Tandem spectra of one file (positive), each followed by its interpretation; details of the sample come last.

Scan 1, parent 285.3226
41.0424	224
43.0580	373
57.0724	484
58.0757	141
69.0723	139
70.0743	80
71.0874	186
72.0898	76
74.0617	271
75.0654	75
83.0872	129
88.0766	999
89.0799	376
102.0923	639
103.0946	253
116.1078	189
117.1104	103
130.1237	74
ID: Fragments with one fitting formula: 83.0872 C6H11+, 74.0617 C3H8NO+. Formula: undetermined. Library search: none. Retention 9.3 min.

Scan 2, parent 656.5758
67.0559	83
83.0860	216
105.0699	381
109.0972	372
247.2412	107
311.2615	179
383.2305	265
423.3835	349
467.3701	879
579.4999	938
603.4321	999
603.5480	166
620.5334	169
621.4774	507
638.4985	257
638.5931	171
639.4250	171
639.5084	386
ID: Fragments with one fitting formula: 83.0860 C6H11+, 67.0559 C5H7+. Formula: undetermined. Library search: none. Retention 9.7 min.

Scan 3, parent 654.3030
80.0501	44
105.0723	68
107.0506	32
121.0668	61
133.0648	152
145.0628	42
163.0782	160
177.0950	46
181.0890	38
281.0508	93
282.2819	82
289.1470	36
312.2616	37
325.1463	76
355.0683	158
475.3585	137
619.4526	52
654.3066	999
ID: Fragments with one fitting formula: 80.0501 C5H6N+. Formula: undetermined. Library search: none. Retention 9.1 min.

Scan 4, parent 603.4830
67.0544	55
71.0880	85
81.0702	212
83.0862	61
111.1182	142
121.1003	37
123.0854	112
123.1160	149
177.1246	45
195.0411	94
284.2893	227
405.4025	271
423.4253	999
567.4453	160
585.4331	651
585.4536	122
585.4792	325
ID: C34H67O8+; most likely C34H66O8 as [M+H]+. No structure assigned. Retention 9.3 min.

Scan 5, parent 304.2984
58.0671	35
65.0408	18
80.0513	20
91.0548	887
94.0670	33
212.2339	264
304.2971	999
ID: Fragments with one fitting formula: 91.0548 C7H7+. Ranked ion formulas (unconfirmed): C21H38N+, score 0.13. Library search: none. Retention 9.6 min.

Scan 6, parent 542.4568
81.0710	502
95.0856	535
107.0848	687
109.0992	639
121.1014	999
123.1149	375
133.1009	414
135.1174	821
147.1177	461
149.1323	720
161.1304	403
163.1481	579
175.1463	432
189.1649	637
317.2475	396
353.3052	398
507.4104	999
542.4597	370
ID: Fragments with one fitting formula: 147.1177 C11H15+, 135.1174 C10H15+, 121.1014 C9H13+, 81.0710 C6H9+. Formula: undetermined. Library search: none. Retention 9.6 min.

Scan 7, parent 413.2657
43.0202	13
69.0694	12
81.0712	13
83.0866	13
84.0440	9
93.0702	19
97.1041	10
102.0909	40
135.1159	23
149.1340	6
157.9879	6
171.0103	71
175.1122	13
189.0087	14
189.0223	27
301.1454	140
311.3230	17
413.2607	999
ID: Fragments with one fitting formula: 93.0702 C7H9+, 83.0866 C6H11+, 81.0712 C6H9+, 69.0694 C5H9+. Formula: undetermined. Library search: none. Retention 9.4 min.

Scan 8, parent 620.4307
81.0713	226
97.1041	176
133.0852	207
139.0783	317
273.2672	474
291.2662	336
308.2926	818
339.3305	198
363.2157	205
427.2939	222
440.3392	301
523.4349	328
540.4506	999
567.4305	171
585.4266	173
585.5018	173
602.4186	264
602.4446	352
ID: Losses from the precursor: H2O to 602.4186. Fragments with one fitting formula: 81.0713 C6H9+. Formula: undetermined. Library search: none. Retention 9.0 min.

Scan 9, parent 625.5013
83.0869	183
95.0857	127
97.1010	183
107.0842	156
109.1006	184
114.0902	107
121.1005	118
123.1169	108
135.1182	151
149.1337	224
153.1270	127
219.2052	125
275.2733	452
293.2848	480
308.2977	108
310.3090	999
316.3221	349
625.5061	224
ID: Fragments with one fitting formula: 149.1337 C11H17+, 135.1182 C10H15+, 97.1010 C7H13+, 95.0857 C7H11+, 83.0869 C6H11+. Formula: undetermined. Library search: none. Retention 9.4 min.

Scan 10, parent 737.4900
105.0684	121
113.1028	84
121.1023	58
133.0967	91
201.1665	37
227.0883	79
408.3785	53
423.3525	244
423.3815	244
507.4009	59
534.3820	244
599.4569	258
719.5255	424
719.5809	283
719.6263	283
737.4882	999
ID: Fragments with one fitting formula: 133.0967 C5H13N2O2+, 121.1023 C9H13+. Formula: undetermined. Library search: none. Retention 9.7 min.

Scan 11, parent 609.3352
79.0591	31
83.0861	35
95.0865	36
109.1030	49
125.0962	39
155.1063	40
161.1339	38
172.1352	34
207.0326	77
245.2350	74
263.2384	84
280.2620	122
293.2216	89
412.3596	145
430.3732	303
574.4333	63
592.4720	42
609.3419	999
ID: Tentative composition C34H50NaO8+. This ion alone may not settle the call. Retention 9.5 min.

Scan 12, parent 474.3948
95.0857	250 "C7H11+"
97.1025	217 "C7H13+"
105.0707	263 "C8H9+"
109.0991	229
119.0857	280 "C9H11+"
121.0991	822
135.1181	298 "C10H15+"
147.1155	222
149.1330	537 "C11H17+"
161.1340	372 "C12H17+"
231.2123	669 "C17H27+"
302.2455	446
306.1251	225
331.2610	400 "C22H35O2+"
389.3373	289
411.2904	297
418.2588	225
439.3600	999 "C30H47O2+ (H2O + NH3 lost)"
ID: Tentative composition C30H52NO3+. Retention 9.0 min.

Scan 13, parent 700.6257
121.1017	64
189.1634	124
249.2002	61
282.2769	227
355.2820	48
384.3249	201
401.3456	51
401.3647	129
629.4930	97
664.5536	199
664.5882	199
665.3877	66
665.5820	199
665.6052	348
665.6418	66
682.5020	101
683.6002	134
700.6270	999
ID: Losses from the precursor: NH3 to 683.6002. Fragments with one fitting formula: 121.1017 C9H13+. Formula: undetermined. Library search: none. Retention 9.0 min.

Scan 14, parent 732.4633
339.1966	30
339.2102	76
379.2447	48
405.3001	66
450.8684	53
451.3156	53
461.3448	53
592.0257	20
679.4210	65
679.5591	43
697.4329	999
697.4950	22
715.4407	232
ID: Losses from the precursor: NH3 to 715.4407. Ranked ion formulas (unconfirmed): C48H62NO5+, score 0.38; C41H66NO10+, score 0.16. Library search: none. Retention 8.8 min.

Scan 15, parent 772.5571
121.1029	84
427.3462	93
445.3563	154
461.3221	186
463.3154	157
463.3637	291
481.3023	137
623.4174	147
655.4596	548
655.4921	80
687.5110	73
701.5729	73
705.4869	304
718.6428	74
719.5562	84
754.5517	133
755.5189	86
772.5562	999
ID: Losses from the precursor: H2O to 754.5517. Fragments with one fitting formula: 121.1029 C9H13+. Formula: undetermined. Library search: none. Retention 9.4 min.

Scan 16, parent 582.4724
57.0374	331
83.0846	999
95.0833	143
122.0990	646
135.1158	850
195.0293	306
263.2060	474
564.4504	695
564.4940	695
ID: Tentative composition C34H64NO6+. Retention 9.6 min.

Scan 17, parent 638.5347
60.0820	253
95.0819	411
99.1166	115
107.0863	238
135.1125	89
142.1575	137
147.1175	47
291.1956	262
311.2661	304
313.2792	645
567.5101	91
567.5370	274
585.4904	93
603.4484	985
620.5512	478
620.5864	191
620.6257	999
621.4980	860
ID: Fragments with one fitting formula: 135.1125 C5H15N2O2+, 107.0863 C8H11+, 99.1166 C7H15+, 60.0820 C3H10N+. Formula: undetermined. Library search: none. Retention 9.7 min.

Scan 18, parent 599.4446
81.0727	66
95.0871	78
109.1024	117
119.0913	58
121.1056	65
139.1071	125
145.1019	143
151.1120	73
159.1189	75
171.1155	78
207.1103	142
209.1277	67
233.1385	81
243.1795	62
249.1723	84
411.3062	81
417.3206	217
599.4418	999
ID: Fragments with one fitting formula: 145.1019 C11H13+, 109.1024 C8H13+, 95.0871 C7H11+. Formula: undetermined. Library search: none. Retention 9.2 min.

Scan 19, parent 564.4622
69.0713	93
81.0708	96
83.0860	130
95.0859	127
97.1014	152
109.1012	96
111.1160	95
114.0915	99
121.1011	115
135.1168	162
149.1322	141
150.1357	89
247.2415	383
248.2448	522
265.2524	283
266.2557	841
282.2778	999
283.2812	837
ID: Fragments with one fitting formula: 111.1160 C8H15+, 97.1014 C7H13+, 95.0859 C7H11+, 83.0860 C6H11+, 81.0708 C6H9+, 69.0713 C5H9+. Formula: undetermined. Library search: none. Retention 8.9 min.

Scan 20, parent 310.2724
41.0401	276 "C3H5+"
67.0548	471 "C5H7+"
69.0724	627
79.0560	383
81.0713	999 "C6H9+"
82.0756	456
91.0527	274
94.0765	418
95.0864	911 "C7H11+"
97.0655	283 "C6H9O+"
101.0644	578
109.1037	713
111.1177	303 "C8H15+"
121.0999	237
135.1150	250
149.1296	351
177.1637	287 "C13H21+"
191.1809	298 "C14H23+"
ID: Tentative composition C19H36NO2+. Retention 9.0 min.

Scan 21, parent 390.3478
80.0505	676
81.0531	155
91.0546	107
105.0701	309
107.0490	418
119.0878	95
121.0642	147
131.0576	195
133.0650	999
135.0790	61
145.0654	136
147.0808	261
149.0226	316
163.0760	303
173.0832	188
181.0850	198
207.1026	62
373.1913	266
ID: Fragments with one fitting formula: 105.0701 C8H9+, 91.0546 C7H7+, 80.0505 C5H6N+. Ranked ion formulas (unconfirmed): C24H44N3O+, score 0.21. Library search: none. Retention 9.3 min.

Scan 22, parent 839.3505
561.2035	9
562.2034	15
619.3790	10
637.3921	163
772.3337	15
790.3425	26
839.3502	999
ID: C41H62Cl2NaO12+; most likely C41H62Cl2O12 as [M+Na]+. No structure assigned. Class: Benzene and substituted derivatives. Retention 9.1 min.
Candidates for C41H62Cl2O12 [M+Na]+, with the chance of each: COC1CC(CC2OC(C(C)C(=O)O)C(C)CC2C)OC2(OC(C)(C3CCC(C)(C(O)C(OC)C(C)OC(=O)c4c(C)c(Cl)cc(Cl)c4O)O3)CC2C)C1C: 49%; none of these: 51%

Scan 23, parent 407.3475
81.0706	143 "C6H9+"
91.0537	379 "C7H7+"
93.0682	77
95.0867	999 "C7H11+"
107.0853	246 "C8H11+"
119.0878	562
133.0641	91
133.1020	275 "C10H13+"
137.1304	93
213.1659	116
215.1792	349
217.1940	526
ID: C24H48NaO3+; most likely C24H48O3 as [M+Na]+. No structure assigned. This ion alone may not settle the call. Retention 9.5 min.

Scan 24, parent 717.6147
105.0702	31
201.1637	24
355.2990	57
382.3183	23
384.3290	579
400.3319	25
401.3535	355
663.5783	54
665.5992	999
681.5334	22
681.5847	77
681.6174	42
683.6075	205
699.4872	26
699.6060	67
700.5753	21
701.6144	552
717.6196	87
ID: Ranked ion formulas (unconfirmed): C44H81N2O5+, score 0.19. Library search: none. Retention 9.3 min.

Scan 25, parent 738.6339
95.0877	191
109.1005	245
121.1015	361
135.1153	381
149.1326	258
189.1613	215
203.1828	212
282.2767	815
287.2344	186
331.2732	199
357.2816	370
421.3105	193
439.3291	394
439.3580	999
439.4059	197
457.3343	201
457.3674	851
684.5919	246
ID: Fragments with one fitting formula: 121.1015 C9H13+. Formula: undetermined. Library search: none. Retention 8.9 min.

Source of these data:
Source given for the study: unidentified soil organisms
Mass spectrometer: TripleTOF 5600
Method: positive mode, TripleTOF 5600
Material: soil
Study: Nitrogen deposition soil samples
